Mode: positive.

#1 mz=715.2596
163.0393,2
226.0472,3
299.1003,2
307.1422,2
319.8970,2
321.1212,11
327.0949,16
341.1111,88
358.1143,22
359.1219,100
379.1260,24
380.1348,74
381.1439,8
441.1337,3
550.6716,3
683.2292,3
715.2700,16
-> Best ion formula, uncertain: C35H40N4NaO11+. It comes off at 169 s.
Fragment ions: 321.1212 C17H18N2NaO3+ | 341.1111 C16H18N2NaO5+ | 358.1143 C15H20NO9+ | 359.1219 C16H20N2NaO6+ | 380.1348 C18H22NO8+

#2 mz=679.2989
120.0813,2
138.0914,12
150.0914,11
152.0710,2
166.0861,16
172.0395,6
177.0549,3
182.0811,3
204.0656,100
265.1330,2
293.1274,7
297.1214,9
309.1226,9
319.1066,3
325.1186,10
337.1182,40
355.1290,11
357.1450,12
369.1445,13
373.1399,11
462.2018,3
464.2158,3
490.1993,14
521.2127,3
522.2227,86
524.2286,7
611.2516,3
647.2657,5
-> C35H43N4O10+; most likely C35H42N4O10 as [M+H]+. No structure assigned. Likely class: Tetrapyrroles and derivatives. It comes off at 171 s.
Fragment ions: 138.0914 C8H12NO+ | 150.0914 C9H12NO+ | 166.0861 C9H12NO2+ | 172.0395 C10H6NO2+ | 204.0656 C11H10NO3+ | 293.1274 C18H17N2O2+ | 309.1226 C18H17N2O3+ | 325.1186 C18H17N2O4+ | 337.1182 C19H17N2O4+ | 355.1290 C19H19N2O5+ | 357.1450 C19H21N2O5+ | 369.1445 C20H21N2O5+ | 373.1399 C19H21N2O6+ | 522.2227 C28H32N3O7+
Candidates for C35H42N4O10 [M+H]+, with the chance of each: 0.48 Hv-NCC-1, COC(=O)C1C(=O)c2c([nH]c(Cc3[nH]c(C=O)c(C)c3CCO)c2C)C1c1[nH]c(CC2NC(=O)C(C(O)CO)=C2C)c(C)c1CCC(=O)O | 0.52 not listed

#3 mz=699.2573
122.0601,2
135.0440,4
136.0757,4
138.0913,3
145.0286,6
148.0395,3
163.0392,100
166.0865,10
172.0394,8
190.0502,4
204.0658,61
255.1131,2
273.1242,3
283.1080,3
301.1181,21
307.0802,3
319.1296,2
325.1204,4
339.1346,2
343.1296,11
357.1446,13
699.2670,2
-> Formula candidates: C26H43N4O18+ (score 0.87, explains 100%). If right, neutral C26H42N4O18, [M+H]+. Under C26H43N4O18+: main product ions: 357.1446 C19H21N2O5+, 343.1296 C18H19N2O5+, 301.1181 C16H17N2O4+, 204.0658 C11H10NO3+, 172.0394 C10H6NO2+, 166.0865 C9H12NO2+, 163.0392 C9H7O3+, 145.0286 C9H5O2+, 136.0757 C8H10NO+, 135.0440 C8H7O2+. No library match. It comes off at 173 s.

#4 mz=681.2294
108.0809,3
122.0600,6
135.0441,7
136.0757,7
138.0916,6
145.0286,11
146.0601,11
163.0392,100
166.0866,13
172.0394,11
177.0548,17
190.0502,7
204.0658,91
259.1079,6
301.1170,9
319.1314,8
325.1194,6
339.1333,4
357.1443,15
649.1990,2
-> Best ion formula, uncertain: C34H37N2O13+. It comes off at 175 s.
Fragment ions: 122.0600 C7H8NO+ | 135.0441 C8H7O2+ | 136.0757 C8H10NO+ | 138.0916 C8H12NO+ | 145.0286 C9H5O2+ | 146.0601 C9H8NO+ | 163.0392 C9H7O3+ | 166.0866 C9H12NO2+ | 172.0394 C10H6NO2+ | 177.0548 C10H9O3+ | 190.0502 C10H8NO3+ | 204.0658 C11H10NO3+ | 259.1079 C14H15N2O3+ | 325.1194 C18H17N2O4+ | 357.1443 C19H21N2O5+

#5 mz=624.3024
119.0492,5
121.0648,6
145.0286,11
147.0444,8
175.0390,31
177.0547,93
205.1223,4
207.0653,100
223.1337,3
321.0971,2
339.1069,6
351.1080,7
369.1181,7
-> Formula candidates: C31H46NO12+ (score 0.72, explains 89%). If right, neutral C31H42O12, [M+NH4]+. Under C31H46NO12+: fragment formulas: 369.1181 C17H21O9+, 351.1080 C17H19O8+, 339.1069 C16H19O8+, 207.0653 C11H11O4+, 205.1223 C13H17O2+, 177.0547 C10H9O3+, 175.0390 C10H7O3+, 147.0444 C9H7O2+, 145.0286 C9H5O2+, 121.0648 C8H9O+, 119.0492 C8H7O+. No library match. It comes off at 176 s.

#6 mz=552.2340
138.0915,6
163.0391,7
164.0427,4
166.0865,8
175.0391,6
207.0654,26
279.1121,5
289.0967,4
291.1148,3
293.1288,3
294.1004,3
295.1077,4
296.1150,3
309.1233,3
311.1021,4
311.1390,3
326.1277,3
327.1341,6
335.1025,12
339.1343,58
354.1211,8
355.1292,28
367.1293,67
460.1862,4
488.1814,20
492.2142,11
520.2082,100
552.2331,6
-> C29H34N3O8+; most likely C29H33N3O8 as [M+H]+. No structure assigned. It comes off at 180 s.
Fragment ions: 138.0915 C8H12NO+ | 163.0391 C9H7O3+ | 166.0865 C9H12NO2+ | 175.0391 C10H7O3+ | 207.0654 C11H11O4+ | 279.1121 C17H15N2O2+ | 289.0967 C18H13N2O2+ | 327.1341 C18H19N2O4+ | 335.1025 C19H15N2O4+ | 339.1343 C19H19N2O4+ | 355.1292 C19H19N2O5+ | 367.1293 C20H19N2O5+ | 488.1814 C27H26N3O6+ (C2H8O2 lost) | 492.2142 C27H30N3O6+ (C2H4O2 lost) | 520.2082 C28H30N3O7+ (CH4O lost) | 552.2331 precursor

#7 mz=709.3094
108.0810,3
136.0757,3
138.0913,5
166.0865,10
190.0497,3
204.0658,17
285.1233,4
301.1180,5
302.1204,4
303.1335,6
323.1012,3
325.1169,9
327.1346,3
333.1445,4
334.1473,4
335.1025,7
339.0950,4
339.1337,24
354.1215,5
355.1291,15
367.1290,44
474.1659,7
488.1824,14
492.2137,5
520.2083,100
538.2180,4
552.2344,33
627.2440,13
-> Formula candidates: C36H45N4O11+ (score 0.09, explains 100%). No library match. It comes off at 181 s.

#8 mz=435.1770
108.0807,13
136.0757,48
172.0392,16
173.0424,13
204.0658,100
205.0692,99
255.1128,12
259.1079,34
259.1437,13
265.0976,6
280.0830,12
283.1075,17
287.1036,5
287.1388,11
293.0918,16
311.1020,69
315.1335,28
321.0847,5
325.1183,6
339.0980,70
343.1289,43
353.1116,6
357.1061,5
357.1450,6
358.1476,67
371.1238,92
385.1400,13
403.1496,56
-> C21H27N2O8+; most likely C21H26N2O8 as [M+H]+. No structure assigned. It comes off at 181 s.
Fragment ions: 108.0807 C7H10N+ | 136.0757 C8H10NO+ | 172.0392 C10H6NO2+ | 204.0658 C11H10NO3+ | 255.1128 C15H15N2O2+ | 259.1079 C14H15N2O3+ | 259.1437 C15H19N2O2+ | 283.1075 C16H15N2O3+ | 287.1036 C15H15N2O4+ | 287.1388 C16H19N2O3+ | 315.1335 C17H19N2O4+ | 325.1183 C18H17N2O4+ | 339.0980 C18H15N2O5+ (C3H12O3 lost) | 343.1289 C18H19N2O5+ (C3H8O3 lost) | 357.1450 C19H21N2O5+ (C2H6O3 lost) | 371.1238 C19H19N2O6+ (C2H8O2 lost) | 385.1400 C20H21N2O6+ (CH6O2 lost) | 403.1496 C20H23N2O7+ (CH4O lost)

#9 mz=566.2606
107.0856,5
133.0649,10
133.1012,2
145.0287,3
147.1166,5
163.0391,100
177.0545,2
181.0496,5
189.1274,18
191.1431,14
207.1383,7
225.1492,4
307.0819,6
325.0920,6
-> Tentatively CC(=O)C=CC1=C(C)C(O)C(OC2OC(COC(=O)C=Cc3ccc(O)c(O)c3)C(O)C(O)C2O)CC1(C)C or a related isomer (C28H36O11, [M+NH4]+). It comes off at 181 s.
Fragment ions: 107.0856 C8H11+ | 133.0649 C9H9O+ | 147.1166 C11H15+ | 163.0391 C9H7O3+ | 181.0496 C9H9O4+ | 189.1274 C13H17O+ | 191.1431 C13H19O+ | 207.1383 C13H19O2+ | 225.1492 C13H21O3+ | 307.0819 C15H15O7+ | 325.0920 C15H17O8+
Candidates for C28H36O11 [M+NH4]+, with the chance of each: 0.27 CC(=O)C=CC1=C(C)C(O)C(OC2OC(COC(=O)C=Cc3ccc(O)c(O)c3)C(O)C(O)C2O)CC1(C)C | 0.25 CC1=CC(=O)CC(C)(C)C1(O)C=CC(C)OC1OC(COC(=O)C=Cc2ccc(O)c(O)c2)C(O)C(O)C1O | 0.48 not listed

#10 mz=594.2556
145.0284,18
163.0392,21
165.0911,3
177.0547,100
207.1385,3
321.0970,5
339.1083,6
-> Best ion formula, uncertain: C29H40NO12+. Another ion of the same compound would help confirm this. It comes off at 181 s.
Fragment ions: 145.0284 C9H5O2+ | 163.0392 C9H7O3+ | 177.0547 C10H9O3+ | 321.0970 C16H17O7+ | 339.1083 C16H19O8+

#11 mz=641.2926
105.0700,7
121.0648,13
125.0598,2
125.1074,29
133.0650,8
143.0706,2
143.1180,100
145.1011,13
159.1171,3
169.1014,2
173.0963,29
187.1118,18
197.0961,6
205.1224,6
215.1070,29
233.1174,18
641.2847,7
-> Fragments with one fitting formula: 145.1011 C11H13+, 143.1180 C7H15N2O+, 125.1074 C7H13N2+, 121.0648 C8H9O+, 105.0700 C8H9+. Formula candidates: C30H45N2O13+ (score 0.49, explains 98%). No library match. It comes off at 183 s.

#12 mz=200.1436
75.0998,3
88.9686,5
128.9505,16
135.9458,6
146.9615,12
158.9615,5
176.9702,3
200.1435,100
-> Reads as inorganic or metal-containing ion. It comes off at 184 s.

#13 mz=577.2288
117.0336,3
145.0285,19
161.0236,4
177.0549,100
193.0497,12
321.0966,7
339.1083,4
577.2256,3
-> Best ion formula, uncertain: C29H37O12+. It comes off at 186 s.
Fragment ions: 145.0285 C9H5O2+ | 177.0549 C10H9O3+ | 193.0497 C10H9O4+ | 321.0966 C16H17O7+ | 577.2256 precursor

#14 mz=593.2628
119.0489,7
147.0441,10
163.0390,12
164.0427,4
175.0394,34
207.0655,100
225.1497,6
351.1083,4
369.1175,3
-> Best ion formula, uncertain: C30H41O12+. It comes off at 188 s.
Fragment ions: 119.0489 C8H7O+ | 147.0441 C9H7O2+ | 163.0390 C9H7O3+ | 175.0394 C10H7O3+ | 207.0655 C11H11O4+

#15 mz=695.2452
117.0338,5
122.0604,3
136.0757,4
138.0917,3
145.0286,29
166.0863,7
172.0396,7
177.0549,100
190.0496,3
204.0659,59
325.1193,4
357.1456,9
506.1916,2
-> Best ion formula, uncertain: C35H39N2O13+. Another ion of the same compound would help confirm this. It comes off at 188 s.
Fragment ions: 117.0338 C8H5O+ | 145.0286 C9H5O2+ | 166.0863 C9H12NO2+ | 172.0396 C10H6NO2+ | 177.0549 C10H9O3+ | 204.0659 C11H10NO3+ | 357.1456 C19H21N2O5+

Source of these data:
Species: Cucumis melo
Instrument: Q Exactive
Run details: material: leaf 4; treatment: Pseudomonas 1606
Title: bacterized plants
